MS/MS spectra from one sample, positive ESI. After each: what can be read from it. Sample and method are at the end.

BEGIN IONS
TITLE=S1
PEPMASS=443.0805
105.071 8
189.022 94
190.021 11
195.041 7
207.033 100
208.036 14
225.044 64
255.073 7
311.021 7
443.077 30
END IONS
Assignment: Reads as siloxane background ion. Confidence 0.95. Retention time: 3.9 min.

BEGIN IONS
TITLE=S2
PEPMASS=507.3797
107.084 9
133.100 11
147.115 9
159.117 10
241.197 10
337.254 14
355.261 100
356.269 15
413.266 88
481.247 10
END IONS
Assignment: By mass alone: 159.117 C12H15+, 147.115 C11H15+, 133.100 C10H13+. No confident formula. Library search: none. Retention time: 4.7 min.

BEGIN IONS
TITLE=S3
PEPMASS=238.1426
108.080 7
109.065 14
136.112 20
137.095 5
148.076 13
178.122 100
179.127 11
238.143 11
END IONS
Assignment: C13H20NO3+; most likely C13H19NO3 as [M+H]+. No structure assigned. Confidence 0.86. Retention time: 5.0 min.
Fragment ions: 108.080 C7H10N+ loss of C6H10O3; 136.112 C9H14N+ loss of C4H6O3; 137.095 C9H13O+ loss of C4H7NO2; 178.122 C11H16NO+ loss of C2H4O2; 238.143 C13H20NO3+ precursor

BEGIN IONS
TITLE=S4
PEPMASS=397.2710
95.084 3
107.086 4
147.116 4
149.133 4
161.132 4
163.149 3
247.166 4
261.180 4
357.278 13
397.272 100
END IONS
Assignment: By mass alone: 161.132 C12H17+, 147.116 C11H15+, 107.086 C8H11+. No confident formula. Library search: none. Retention time: 5.2 min.

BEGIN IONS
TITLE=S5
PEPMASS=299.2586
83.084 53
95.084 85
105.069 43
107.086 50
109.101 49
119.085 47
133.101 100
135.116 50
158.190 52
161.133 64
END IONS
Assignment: Tentatively the lipid FA 18:1;O (C18H34O3, [M+H]+). Confidence 0.50. Retention time: 6.7 min.
Fragment ions: 95.084 C7H11+; 105.069 C8H9+ loss of C10H26O3; 107.086 C8H11+ loss of C10H24O3; 109.101 C8H13+ loss of C10H22O3; 119.085 C9H11+ loss of C9H24O3; 133.101 C10H13+ loss of C8H22O3; 135.116 C10H15+ loss of C8H20O3

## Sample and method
Sample origin: Acinonyx jubatus
Instrument: maXis
Preparation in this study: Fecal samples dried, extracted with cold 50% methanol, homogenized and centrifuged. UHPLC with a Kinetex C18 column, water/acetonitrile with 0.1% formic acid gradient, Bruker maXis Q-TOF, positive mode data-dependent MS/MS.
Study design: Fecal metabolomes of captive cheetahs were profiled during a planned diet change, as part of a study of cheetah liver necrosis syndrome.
Method: C18 UHPLC, maXis Q-TOF, positive mode
Material: feces
Treatment: beef-only diet
Extract: 50% methanol
Study: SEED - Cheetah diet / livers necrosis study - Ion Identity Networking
Keywords: cheetah, liver, diet, food, fecal
